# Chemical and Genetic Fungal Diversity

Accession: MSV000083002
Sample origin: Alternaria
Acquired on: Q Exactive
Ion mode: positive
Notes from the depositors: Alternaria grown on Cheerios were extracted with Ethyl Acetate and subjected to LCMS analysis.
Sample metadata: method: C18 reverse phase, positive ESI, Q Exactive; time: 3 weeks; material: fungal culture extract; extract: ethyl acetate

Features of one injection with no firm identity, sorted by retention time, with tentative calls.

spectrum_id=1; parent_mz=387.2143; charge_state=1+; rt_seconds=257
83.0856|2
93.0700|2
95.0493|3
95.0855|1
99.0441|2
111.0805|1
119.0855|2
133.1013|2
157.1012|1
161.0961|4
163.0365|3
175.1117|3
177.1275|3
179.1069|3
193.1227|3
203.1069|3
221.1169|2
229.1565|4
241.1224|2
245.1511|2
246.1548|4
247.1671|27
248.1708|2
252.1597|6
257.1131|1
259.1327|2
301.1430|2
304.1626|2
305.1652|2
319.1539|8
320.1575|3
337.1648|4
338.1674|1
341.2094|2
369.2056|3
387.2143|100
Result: Likely formula C21H32O5 ([M+Na]+, ion C21H32NaO5+). Confidence 0.89.
Peaks: 83.0856 C6H11+; 93.0700 C7H9+; 95.0493 C6H7O+; 95.0855 C7H11+; 99.0441 C5H7O2+; 111.0805 C7H11O+; 119.0855 C9H11+; 133.1013 C10H13+; 157.1012 C12H13+; 161.0961 C11H13O+; 163.0365 C7H8NaO3+; 175.1117 C12H15O+; 177.1275 C12H17O+; 179.1069 C11H15O2+; 193.1227 C12H17O2+ (C9H15NaO3 lost); 203.1069 C13H15O2+ (C8H17NaO3 lost); 221.1169 C13H17O3+ (C8H15NaO2 lost); 229.1565 C14H22NaO+ (C7H10O4 lost); 245.1511 C14H22NaO2+ (C7H10O3 lost); 247.1671 C14H24NaO2+ (C7H8O3 lost); 259.1327 C16H19O3+ (C5H13NaO2 lost); 341.2094 C20H30NaO3+ (CH2O2 lost); 387.2143 C21H32NaO5+ precursor

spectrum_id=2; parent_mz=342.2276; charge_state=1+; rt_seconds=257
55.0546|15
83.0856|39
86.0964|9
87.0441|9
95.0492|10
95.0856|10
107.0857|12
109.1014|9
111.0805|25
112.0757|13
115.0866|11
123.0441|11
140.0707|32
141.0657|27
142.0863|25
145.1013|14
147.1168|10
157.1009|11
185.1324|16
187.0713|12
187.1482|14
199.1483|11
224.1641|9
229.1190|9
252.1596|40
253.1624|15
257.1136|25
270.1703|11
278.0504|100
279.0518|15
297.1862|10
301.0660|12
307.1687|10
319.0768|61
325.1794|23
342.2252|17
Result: Ion formula C18H32NO5+; adduct and structure open. This scan alone may not settle the call.

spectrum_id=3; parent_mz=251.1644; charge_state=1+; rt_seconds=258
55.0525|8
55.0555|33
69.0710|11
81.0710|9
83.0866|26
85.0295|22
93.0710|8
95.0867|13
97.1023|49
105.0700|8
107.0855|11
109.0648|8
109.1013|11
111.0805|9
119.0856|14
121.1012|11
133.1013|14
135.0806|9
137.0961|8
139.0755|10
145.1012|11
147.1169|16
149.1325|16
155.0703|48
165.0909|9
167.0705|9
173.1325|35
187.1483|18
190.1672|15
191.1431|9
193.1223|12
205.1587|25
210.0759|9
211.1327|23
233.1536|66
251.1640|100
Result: Likely formula C15H22O3 ([M+H]+, ion C15H23O3+). Confidence 0.82.
Peaks: 105.0700 C8H9+ (C7H14O3 lost); 107.0855 C8H11+ (C7H12O3 lost); 109.0648 C7H9O+ (C8H14O2 lost); 109.1013 C8H13+ (C7H10O3 lost); 111.0805 C7H11O+ (C8H12O2 lost); 119.0856 C9H11+ (C6H12O3 lost); 133.1013 C10H13+ (C5H10O3 lost); 135.0806 C9H11O+ (C6H12O2 lost); 137.0961 C9H13O+ (C6H10O2 lost); 139.0755 C8H11O2+ (C7H12O lost); 145.1012 C11H13+ (C4H10O3 lost); 147.1169 C11H15+ (C4H8O3 lost); 149.1325 C11H17+ (C4H6O3 lost); 155.0703 C8H11O3+ (C7H12 lost); 165.0909 C10H13O2+ (C5H10O lost); 167.0705 C9H11O3+ (C6H12 lost); 173.1325 C13H17+ (C2H6O3 lost); 187.1483 C14H19+ (CH2O2 + H2O lost); 191.1431 C13H19O+ (C2H4O2 lost); 193.1223 C12H17O2+ (C3H6O lost); 205.1587 C14H21O+ (CH2O2 lost); 211.1327 C12H19O3+ (C3H4 lost); 233.1536 C15H21O2+ (H2O lost); 251.1640 C15H23O3+ precursor

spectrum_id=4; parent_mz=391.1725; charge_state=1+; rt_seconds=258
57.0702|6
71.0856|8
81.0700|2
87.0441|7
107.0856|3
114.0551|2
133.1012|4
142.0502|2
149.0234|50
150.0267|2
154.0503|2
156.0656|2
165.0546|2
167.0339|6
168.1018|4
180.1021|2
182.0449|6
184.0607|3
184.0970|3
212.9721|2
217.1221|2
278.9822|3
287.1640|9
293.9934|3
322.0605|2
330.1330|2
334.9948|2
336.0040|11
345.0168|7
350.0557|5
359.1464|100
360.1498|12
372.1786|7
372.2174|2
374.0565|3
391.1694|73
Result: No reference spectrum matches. No formula scored well. Neutral losses: CH4O to 359.1464. Fragments with one fitting formula: 87.0441 C4H7O2+, 71.0856 C5H11+, 57.0702 C4H9+.

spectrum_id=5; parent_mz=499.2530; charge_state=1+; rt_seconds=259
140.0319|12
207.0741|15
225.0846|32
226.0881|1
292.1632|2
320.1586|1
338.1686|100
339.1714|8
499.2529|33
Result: Tentative composition C24H36N4NaO6+. Confidence 0.54.
Peaks: 140.0319 C4H7NNaO3+; 207.0741 C8H12N2NaO3+; 225.0846 C8H14N2NaO4+; 338.1686 C14H25N3NaO5+ (C10H11NO lost); 499.2529 C24H36N4NaO6+ precursor

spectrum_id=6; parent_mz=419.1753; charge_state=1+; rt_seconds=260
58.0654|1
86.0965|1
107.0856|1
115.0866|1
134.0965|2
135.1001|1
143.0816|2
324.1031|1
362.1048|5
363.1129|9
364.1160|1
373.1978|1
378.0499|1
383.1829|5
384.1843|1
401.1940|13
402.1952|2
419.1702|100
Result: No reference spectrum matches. No formula scored well. Neutral losses: C4H8 to 363.1129. Fragments with one fitting formula: 143.0816 C6H11N2O2+, 134.0965 C9H12N+, 115.0866 C5H11N2O+, 86.0965 C5H12N+, 58.0654 C3H8N+.

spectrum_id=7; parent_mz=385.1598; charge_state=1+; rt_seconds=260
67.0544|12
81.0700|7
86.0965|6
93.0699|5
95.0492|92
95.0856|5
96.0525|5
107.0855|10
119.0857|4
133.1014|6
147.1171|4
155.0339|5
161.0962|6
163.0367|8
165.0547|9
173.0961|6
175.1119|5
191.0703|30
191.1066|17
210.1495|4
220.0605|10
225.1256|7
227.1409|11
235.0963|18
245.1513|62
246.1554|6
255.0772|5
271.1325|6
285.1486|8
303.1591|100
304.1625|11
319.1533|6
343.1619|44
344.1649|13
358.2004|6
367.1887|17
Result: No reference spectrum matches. No formula scored well. Fragments with one fitting formula: 133.1014 C10H13+, 107.0855 C8H11+, 95.0492 C6H7O+, 86.0965 C5H12N+, 81.0700 C6H9+, 67.0544 C5H7+.

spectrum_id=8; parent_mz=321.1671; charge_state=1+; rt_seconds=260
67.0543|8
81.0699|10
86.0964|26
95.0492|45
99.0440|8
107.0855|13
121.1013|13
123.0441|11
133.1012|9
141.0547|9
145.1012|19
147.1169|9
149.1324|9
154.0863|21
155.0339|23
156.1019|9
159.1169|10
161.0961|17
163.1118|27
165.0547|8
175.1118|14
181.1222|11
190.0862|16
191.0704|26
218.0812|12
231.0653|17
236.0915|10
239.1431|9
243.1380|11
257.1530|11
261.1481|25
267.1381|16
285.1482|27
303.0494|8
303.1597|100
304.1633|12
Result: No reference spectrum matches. No formula scored well. Fragments with one fitting formula: 163.1118 C11H15O+, 159.1169 C12H15+, 156.1019 C8H14NO2+, 155.0339 C7H7O4+, 154.0863 C8H12NO2+, 149.1324 C11H17+, 147.1169 C11H15+, 145.1012 C11H13+, 141.0547 C7H9O3+, 133.1012 C10H13+, 123.0441 C7H7O2+, 107.0855 C8H11+, 99.0440 C5H7O2+, 95.0492 C6H7O+, 86.0964 C5H12N+, 81.0699 C6H9+, 67.0543 C5H7+. Possible markers: 86.0964 (leucine or isoleucine immonium).

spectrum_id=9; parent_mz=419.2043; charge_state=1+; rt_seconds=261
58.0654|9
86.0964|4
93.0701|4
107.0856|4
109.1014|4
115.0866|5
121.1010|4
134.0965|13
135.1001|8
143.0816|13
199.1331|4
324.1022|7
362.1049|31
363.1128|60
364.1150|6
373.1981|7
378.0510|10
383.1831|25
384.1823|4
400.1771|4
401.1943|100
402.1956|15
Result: Likely formula C21H32O7 ([M+Na]+, ion C21H32NaO7+).

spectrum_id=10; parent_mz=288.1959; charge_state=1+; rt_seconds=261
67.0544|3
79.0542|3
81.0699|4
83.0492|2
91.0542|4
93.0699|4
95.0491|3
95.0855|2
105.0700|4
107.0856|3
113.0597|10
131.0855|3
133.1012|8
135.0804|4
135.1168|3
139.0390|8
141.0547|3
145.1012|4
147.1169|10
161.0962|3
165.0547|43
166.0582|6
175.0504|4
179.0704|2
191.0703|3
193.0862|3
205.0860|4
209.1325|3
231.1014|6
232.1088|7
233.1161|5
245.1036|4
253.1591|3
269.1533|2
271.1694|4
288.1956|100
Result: Tentative composition C18H26NO2+. This spectrum alone may not be enough to confirm it.

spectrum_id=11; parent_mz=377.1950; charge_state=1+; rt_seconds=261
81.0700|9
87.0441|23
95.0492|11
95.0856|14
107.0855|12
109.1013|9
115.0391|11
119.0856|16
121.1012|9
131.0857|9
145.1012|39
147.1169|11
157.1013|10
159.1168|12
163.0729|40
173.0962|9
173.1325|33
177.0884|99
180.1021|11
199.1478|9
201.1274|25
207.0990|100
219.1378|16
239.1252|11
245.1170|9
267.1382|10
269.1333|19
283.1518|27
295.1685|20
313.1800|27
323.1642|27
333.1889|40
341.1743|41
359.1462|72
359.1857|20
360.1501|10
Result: Tentative composition C21H29O6+.

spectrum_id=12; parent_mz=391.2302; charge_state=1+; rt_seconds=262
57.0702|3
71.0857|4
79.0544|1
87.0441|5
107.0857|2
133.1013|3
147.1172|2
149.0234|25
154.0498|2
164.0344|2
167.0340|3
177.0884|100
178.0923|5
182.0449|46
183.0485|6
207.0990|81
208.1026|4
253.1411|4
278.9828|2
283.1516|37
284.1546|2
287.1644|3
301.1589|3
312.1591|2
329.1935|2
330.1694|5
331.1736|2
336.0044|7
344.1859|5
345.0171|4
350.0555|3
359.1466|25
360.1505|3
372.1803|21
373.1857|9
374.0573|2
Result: [M+H]+ of C15H30N6O6, probably Hexa(methoxymethyl)melamine, COCN(COC)c1nc(N(COC)COC)nc(N(COC)COC)n1. Likely class: Organonitrogen compounds. Confidence 0.86.
Possible structures for C15H30N6O6 [M+H]+ (probability): Hexa(methoxymethyl)melamine, COCN(COC)c1nc(N(COC)COC)nc(N(COC)COC)n1: 86%; not listed: 14%
Peaks: 87.0441 C4H7O2+; 149.0234 C8H5O3+; 177.0884 C7H9N6+; 182.0449 C8H8NO4+; 207.0990 C8H11N6O+ (C7H20O5 lost)

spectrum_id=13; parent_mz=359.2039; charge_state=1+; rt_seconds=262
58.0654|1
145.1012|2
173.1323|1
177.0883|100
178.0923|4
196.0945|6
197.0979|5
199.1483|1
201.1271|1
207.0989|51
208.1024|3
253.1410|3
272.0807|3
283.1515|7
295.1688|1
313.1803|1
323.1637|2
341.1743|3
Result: Ion formula C14H27N6O5+; adduct and structure open. Likely class: Organonitrogen compounds. Confidence 0.97.
Possible structures for C14H28N6O6 [M+H-H2O]+ (probability): COCN(CO)c1nc(N(COC)COC)nc(N(COC)COC)n1: 30%; not listed: 70%
Peaks: 177.0883 C7H9N6+ (C7H18O5 lost); 283.1515 C11H19N6O3+ (C3H8O2 lost)

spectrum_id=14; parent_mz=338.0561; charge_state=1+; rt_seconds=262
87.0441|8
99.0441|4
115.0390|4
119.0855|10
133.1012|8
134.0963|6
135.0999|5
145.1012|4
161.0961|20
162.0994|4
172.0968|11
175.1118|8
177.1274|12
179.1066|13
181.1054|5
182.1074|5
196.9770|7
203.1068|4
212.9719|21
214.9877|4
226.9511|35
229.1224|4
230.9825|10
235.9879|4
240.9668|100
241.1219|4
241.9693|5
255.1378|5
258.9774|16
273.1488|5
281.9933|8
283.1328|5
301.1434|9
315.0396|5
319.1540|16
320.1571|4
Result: Likely inorganic or metal-containing ion. This scan alone may not settle the call. Confidence 0.78.

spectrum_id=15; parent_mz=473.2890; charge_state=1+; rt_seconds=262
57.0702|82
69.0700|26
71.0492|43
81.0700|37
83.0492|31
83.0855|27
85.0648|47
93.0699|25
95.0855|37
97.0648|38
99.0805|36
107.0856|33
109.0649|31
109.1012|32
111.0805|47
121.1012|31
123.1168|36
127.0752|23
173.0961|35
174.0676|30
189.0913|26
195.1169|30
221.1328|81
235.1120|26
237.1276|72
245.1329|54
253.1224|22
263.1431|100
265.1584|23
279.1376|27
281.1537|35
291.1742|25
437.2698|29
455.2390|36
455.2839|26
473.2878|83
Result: Likely formula C28H40O6 ([M+H]+, ion C28H41O6+). Confidence 0.74.
Peaks: 57.0702 C4H9+; 69.0700 C5H9+; 71.0492 C4H7O+; 81.0700 C6H9+; 83.0492 C5H7O+; 83.0855 C6H11+; 85.0648 C5H9O+; 93.0699 C7H9+; 95.0855 C7H11+; 97.0648 C6H9O+; 99.0805 C6H11O+; 107.0856 C8H11+; 109.0649 C7H9O+; 109.1012 C8H13+; 111.0805 C7H11O+; 123.1168 C9H15+; 127.0752 C7H11O2+; 173.0961 C12H13O+; 174.0676 C11H10O2+•; 189.0913 C12H13O2+; 195.1169 C15H15+; 221.1328 C17H17+; 235.1120 C17H15O+; 237.1276 C17H17O+; 245.1329 C19H17+; 253.1224 C17H17O2+; 265.1584 C19H21O+; 281.1537 C19H21O2+ (C9H20O4 lost); 437.2698 C28H37O4+ (2 H2O lost); 473.2878 C28H41O6+ precursor

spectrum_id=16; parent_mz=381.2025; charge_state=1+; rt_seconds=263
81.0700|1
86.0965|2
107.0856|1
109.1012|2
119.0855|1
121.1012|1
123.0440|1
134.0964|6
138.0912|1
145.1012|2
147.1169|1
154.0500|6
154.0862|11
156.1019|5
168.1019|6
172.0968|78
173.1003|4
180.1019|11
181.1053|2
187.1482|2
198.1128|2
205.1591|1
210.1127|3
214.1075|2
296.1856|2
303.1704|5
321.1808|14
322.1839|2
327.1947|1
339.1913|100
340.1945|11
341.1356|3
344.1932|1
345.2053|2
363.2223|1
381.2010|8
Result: Tentative composition C19H29N2O6+. Confidence 0.74.
Peaks: 134.0964 C9H12N+; 154.0500 C7H8NO3+; 154.0862 C8H12NO2+; 156.1019 C8H14NO2+; 168.1019 C9H14NO2+; 172.0968 C8H14NO3+; 180.1019 C10H14NO2+; 303.1704 C17H23N2O3+ (C2H6O3 lost); 321.1808 C17H25N2O4+ (C2H4O2 lost); 339.1913 C17H27N2O5+ (C2H2O lost); 381.2010 C19H29N2O6+ precursor
